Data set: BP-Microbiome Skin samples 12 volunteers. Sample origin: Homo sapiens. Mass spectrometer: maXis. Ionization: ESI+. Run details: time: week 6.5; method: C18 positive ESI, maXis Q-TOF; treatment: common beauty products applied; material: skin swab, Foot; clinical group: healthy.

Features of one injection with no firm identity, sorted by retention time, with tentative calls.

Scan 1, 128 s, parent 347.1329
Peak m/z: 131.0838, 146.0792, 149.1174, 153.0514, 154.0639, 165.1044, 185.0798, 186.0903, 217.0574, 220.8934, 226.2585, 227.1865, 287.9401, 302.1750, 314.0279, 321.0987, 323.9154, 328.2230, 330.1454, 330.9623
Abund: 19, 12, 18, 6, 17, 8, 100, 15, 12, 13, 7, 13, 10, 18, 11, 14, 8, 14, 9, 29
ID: Tentative composition C15H23O9+. This scan alone may not settle the call.

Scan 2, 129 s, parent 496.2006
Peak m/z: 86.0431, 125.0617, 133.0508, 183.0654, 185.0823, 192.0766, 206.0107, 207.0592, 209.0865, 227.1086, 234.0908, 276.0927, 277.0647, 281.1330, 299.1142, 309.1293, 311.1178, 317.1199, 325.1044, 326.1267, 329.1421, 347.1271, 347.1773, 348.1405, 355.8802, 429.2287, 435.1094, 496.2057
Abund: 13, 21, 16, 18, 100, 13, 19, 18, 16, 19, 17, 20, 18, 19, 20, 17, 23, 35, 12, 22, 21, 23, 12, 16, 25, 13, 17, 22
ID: The ion is C20H34NO13+. This scan alone may not settle the call.

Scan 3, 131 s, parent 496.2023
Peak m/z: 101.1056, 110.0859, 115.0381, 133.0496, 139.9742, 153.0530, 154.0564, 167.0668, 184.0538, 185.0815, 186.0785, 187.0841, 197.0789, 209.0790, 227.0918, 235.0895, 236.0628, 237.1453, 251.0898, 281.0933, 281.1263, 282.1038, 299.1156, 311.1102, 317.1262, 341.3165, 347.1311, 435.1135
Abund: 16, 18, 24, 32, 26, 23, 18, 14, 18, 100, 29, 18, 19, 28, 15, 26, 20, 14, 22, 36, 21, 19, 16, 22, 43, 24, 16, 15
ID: Tentative composition C20H34NO13+.
Peak formulas, by exact mass: 347.1311: C15H23O9+; 251.0898: C13H15O5+; 227.0918: C11H15O5+; 209.0790: C11H13O4+; 197.0789: C10H13O4+; 185.0815: C9H13O4+; 153.0530: C8H9O3+; 133.0496: C5H9O4+; 115.0381: C5H7O3+

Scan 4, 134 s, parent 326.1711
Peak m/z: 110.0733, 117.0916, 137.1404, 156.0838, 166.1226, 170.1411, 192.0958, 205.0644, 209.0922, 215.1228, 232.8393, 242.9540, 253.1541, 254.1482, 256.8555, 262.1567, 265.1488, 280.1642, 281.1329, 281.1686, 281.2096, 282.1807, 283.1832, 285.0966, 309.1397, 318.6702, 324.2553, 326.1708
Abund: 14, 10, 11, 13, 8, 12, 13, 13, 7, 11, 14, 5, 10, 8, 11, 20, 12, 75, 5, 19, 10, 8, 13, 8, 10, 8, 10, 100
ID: Tentative composition C15H24N3O5+. This scan alone may not settle the call.

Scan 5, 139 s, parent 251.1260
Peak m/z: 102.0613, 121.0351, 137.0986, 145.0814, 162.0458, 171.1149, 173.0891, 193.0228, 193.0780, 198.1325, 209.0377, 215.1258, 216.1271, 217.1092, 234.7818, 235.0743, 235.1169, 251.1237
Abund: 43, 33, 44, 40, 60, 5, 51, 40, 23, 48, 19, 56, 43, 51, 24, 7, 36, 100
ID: Tentative composition C12H20NaO4+. This scan alone may not settle the call. Much of the strong signal is not assigned to this ion.

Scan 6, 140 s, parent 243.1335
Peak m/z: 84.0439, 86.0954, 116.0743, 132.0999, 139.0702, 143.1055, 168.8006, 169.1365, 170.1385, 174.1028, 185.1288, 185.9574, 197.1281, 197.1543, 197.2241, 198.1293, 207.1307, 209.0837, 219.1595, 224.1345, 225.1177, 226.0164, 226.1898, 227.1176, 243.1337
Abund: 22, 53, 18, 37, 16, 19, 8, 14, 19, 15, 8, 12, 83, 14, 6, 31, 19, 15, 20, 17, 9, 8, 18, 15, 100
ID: C11H19N2O4+; most likely C11H18N2O4 as [M+H]+. No structure assigned.

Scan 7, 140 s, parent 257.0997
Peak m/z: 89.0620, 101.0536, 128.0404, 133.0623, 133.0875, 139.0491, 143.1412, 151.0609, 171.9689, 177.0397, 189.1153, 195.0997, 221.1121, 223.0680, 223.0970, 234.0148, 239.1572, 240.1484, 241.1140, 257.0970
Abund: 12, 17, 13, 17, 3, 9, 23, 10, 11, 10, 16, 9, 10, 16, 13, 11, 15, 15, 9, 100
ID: The ion is C10H18NaO6+. This ion alone may not settle the call.

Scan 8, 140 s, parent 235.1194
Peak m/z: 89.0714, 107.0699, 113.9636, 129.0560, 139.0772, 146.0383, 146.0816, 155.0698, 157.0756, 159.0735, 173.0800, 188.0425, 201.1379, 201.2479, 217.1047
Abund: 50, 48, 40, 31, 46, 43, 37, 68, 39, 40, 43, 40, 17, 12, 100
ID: The ion is C10H19O6+. This scan alone may not settle the call. Much of the strong signal is not assigned to this ion.

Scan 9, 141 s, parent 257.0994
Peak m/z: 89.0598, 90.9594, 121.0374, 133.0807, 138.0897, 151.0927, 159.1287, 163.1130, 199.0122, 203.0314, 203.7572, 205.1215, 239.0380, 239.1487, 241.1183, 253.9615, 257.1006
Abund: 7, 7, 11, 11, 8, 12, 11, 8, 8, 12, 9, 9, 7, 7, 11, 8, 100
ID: The ion is C10H18NaO6+. This ion alone may not settle the call.

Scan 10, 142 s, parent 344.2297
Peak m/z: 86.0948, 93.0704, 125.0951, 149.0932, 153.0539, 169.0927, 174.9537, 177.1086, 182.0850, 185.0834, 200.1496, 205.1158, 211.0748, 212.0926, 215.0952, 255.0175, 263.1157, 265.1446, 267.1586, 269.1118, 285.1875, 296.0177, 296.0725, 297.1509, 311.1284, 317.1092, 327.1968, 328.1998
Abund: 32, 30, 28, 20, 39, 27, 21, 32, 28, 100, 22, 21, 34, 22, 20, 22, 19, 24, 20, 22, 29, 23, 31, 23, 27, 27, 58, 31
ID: The ion is C14H34NO8+. This scan alone may not settle the call. Much of the strong signal is not assigned to this ion.

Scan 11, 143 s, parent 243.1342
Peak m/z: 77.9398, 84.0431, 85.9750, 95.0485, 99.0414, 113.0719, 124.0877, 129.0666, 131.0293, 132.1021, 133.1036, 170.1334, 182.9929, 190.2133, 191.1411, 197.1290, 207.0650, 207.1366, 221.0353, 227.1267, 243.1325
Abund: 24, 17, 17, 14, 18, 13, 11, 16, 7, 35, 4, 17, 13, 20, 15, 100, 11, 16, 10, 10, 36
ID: Tentative composition C11H19N2O4+.
Peak formulas, by exact mass: 243.1325: C11H19N2O4+ precursor; 197.1290: C10H17N2O2+; 132.1021: C6H14NO2+; 129.0666: C5H9N2O2+; 113.0719: C5H9N2O+; 95.0485: C6H7O+; 84.0431: C4H6NO+
Ranked candidates for C11H18N2O4 [M+H]+: Pyroglutamylleucine, CC(C)CC(NC(=O)C1CCC(=O)N1)C(=O)O: 38%; not listed: 62%

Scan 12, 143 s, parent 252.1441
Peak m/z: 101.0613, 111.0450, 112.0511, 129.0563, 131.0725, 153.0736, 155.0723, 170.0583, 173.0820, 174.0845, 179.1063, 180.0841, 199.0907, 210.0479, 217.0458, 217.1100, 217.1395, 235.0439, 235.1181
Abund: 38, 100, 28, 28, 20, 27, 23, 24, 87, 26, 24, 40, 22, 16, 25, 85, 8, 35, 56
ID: The ion is C10H22NO6+. This ion alone may not settle the call.

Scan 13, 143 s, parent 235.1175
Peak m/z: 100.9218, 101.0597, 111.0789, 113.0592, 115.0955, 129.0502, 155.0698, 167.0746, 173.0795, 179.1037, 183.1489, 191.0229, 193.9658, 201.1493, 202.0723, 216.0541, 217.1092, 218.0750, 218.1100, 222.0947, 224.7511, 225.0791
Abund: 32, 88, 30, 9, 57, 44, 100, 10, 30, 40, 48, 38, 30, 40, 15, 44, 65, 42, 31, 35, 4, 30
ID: Tentative composition C10H19O6+. Much of the strong signal is not assigned to this ion.

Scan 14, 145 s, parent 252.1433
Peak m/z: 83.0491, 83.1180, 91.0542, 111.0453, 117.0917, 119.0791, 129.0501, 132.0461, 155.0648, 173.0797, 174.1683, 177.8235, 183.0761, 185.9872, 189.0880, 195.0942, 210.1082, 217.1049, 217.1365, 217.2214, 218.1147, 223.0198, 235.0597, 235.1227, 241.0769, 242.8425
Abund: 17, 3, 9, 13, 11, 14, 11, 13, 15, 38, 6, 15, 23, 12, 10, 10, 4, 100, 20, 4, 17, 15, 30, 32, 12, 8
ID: Tentative composition C10H22NO6+. This ion alone may not settle the call.

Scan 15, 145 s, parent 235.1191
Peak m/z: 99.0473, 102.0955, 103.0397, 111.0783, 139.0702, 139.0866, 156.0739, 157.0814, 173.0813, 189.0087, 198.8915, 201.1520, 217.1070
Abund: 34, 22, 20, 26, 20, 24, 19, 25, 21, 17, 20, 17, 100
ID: The ion is C10H19O6+. This scan alone may not settle the call. Much of the strong signal is not assigned to this ion.

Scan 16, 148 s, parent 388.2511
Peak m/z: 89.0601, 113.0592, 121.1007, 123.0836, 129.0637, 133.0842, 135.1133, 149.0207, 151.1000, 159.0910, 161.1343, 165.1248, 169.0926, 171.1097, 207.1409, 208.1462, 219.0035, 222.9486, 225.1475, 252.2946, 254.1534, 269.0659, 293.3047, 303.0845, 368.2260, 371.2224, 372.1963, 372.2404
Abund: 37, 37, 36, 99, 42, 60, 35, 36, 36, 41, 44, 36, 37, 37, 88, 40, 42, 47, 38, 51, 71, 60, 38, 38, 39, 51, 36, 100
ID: Tentative composition C16H38NO9+. This scan alone may not settle the call. Much of the strong signal is not assigned to this ion.

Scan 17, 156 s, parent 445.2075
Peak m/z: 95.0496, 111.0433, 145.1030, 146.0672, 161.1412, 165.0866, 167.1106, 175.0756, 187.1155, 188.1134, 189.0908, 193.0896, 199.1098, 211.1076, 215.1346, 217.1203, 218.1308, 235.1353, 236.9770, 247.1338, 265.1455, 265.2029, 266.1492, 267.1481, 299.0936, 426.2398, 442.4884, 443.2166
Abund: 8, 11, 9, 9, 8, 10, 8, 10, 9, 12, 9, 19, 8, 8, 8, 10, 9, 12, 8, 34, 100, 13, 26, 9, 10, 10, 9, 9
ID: Tentatively dihydrophaseic acid 4-O-glucoside, CC(C=CC1(O)C2(C)COC1(C)CC(OC1OC(CO)C(O)C(O)C1O)C2)=CC(=O)O or a related isomer (C21H32O10, [M+H]+).
Peak formulas, by exact mass: 265.2029: C13H29O5+; 265.1455: C15H21O4+; 247.1338: C15H19O3+; 217.1203: C14H17O2+; 199.1098: C14H15O+; 189.0908: C12H13O2+; 175.0756: C11H11O2+; 111.0433: C6H7O2+; 95.0496: C6H7O+
Ranked candidates for C21H32O10 [M+H]+: dihydrophaseic acid 4-O-glucoside, CC(C=CC1(O)C2(C)COC1(C)CC(OC1OC(CO)C(O)C(O)C1O)C2)=CC(=O)O: 54%; not listed: 46%

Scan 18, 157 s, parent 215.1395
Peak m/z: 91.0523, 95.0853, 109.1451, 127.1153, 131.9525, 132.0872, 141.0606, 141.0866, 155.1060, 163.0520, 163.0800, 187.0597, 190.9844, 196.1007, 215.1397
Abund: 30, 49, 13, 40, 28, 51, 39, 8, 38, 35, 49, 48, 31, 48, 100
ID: Tentative composition C10H19N2O3+. This scan alone may not settle the call. Much of the strong signal is not assigned to this ion.

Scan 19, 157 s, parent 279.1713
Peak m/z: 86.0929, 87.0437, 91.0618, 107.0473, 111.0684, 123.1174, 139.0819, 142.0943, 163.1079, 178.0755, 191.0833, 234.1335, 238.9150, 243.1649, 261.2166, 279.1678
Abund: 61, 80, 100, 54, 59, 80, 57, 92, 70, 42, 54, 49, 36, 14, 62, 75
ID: Tentative composition C15H23N2O3+. This scan alone may not settle the call.
